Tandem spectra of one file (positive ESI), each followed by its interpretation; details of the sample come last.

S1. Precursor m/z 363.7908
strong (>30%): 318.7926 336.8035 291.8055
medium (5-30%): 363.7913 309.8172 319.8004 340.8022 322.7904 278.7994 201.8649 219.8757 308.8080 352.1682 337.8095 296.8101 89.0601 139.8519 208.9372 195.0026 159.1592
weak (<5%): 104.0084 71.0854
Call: Likely inorganic or metal-containing ion. (p = 0.80). CE 20.

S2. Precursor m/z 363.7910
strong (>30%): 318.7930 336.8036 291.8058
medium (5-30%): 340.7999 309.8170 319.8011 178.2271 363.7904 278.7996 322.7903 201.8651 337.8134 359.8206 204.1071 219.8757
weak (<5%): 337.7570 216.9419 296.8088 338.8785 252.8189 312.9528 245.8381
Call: Likely inorganic or metal-containing ion. (p = 0.80). CE 20.

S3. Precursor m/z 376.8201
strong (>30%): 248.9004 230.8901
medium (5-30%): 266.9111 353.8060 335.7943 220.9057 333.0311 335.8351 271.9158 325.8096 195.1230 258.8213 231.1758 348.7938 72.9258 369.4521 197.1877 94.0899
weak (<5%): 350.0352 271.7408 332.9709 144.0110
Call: Likely inorganic or metal-containing ion. (p = 0.80). CE 20.

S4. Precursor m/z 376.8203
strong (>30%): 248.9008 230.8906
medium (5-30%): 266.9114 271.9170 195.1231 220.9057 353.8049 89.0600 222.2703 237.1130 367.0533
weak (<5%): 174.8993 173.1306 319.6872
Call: Likely inorganic or metal-containing ion. (p = 0.80). CE 20.

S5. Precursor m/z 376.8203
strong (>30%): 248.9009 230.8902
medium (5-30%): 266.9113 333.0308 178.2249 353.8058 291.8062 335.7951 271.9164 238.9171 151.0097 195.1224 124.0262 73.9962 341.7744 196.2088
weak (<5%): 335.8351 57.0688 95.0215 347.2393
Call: Likely inorganic or metal-containing ion. (p = 0.80). CE 20.

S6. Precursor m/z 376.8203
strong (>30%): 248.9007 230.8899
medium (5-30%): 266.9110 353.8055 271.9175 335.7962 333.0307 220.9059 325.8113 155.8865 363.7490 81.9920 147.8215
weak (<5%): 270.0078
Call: Likely inorganic or metal-containing ion. (p = 0.80). CE 20.

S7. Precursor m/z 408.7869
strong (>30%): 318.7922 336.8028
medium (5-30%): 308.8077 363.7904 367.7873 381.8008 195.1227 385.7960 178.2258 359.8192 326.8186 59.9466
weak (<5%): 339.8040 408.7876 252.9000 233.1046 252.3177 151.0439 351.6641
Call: Likely inorganic or metal-containing ion. (p = 0.80). CE 20.

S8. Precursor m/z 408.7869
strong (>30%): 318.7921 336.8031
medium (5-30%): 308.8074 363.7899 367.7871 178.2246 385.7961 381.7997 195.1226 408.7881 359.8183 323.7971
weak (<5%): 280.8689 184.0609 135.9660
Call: Likely inorganic or metal-containing ion. (p = 0.80). CE 20.

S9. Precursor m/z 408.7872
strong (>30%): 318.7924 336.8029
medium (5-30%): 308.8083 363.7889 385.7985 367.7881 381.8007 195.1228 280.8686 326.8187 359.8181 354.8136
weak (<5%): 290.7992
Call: Likely inorganic or metal-containing ion. (p = 0.80). CE 20.

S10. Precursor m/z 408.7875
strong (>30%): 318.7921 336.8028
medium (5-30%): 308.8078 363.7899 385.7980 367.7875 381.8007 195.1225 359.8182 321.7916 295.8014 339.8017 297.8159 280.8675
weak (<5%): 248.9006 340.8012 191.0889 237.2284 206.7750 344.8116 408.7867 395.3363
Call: Likely inorganic or metal-containing ion. (p = 0.80). CE 20.

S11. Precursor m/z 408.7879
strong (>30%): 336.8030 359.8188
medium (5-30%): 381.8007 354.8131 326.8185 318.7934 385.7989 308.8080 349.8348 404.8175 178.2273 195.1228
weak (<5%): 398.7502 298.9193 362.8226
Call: Likely inorganic or metal-containing ion. (p = 0.80). CE 20.

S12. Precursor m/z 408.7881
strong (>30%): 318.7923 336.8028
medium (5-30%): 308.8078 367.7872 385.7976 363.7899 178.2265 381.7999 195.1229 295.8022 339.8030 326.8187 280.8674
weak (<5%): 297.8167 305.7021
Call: Likely inorganic or metal-containing ion. (p = 0.80). CE 20.

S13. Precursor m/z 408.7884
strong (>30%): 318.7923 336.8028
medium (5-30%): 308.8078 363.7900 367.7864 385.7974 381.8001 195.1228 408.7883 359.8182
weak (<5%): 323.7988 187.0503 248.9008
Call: Likely inorganic or metal-containing ion. (p = 0.80). CE 20.

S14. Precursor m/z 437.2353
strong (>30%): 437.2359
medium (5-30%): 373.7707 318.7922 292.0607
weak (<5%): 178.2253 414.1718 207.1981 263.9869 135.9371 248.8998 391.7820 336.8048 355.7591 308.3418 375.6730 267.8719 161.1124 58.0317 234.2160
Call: Ion formula C18H38NaO10+; adduct and structure open. This ion alone may not settle the call. CE 20.

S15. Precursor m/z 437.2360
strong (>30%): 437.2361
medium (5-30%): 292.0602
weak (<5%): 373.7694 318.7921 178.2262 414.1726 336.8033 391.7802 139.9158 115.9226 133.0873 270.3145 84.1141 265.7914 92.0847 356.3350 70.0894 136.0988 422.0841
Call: Best ion formula, uncertain: C18H38NaO10+. This ion alone may not settle the call. CE 20.

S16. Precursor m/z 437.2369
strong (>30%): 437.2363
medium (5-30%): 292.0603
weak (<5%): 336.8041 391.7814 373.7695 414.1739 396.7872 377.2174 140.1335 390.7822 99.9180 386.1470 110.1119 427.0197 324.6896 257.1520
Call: Ion formula C18H38NaO10+; adduct and structure open. This ion alone may not settle the call. CE 20.

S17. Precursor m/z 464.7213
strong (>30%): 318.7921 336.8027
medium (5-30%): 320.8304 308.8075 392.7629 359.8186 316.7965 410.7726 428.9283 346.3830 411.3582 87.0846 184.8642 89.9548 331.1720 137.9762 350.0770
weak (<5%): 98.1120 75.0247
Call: Likely inorganic or metal-containing ion. (p = 0.65). CE 20.

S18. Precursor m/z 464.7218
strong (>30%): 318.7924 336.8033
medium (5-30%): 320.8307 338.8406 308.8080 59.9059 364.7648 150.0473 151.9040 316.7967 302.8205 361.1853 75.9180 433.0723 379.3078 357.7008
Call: Likely inorganic or metal-containing ion. (p = 0.80). CE 20.

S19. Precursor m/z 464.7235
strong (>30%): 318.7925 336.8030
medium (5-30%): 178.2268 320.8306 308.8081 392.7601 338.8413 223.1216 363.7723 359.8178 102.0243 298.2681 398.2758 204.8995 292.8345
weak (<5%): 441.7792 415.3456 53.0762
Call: Likely inorganic or metal-containing ion. (p = 0.80). CE 20.

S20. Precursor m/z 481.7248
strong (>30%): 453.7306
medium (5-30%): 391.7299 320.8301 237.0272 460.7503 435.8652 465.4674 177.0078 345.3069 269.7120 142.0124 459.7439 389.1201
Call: Likely inorganic or metal-containing ion. (p = 0.65). CE 20.

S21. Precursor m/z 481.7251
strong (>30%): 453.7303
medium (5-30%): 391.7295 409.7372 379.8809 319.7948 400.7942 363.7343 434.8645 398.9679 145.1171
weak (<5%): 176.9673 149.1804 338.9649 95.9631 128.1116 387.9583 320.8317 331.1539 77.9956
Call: Likely inorganic or metal-containing ion. (p = 0.80). CE 20.

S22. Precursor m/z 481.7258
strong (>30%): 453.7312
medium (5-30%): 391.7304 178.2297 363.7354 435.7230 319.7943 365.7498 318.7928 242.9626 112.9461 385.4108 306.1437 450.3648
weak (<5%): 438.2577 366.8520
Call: Likely inorganic or metal-containing ion. (p = 0.80). CE 20.

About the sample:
Species named by the depositors: Homo sapiens
Data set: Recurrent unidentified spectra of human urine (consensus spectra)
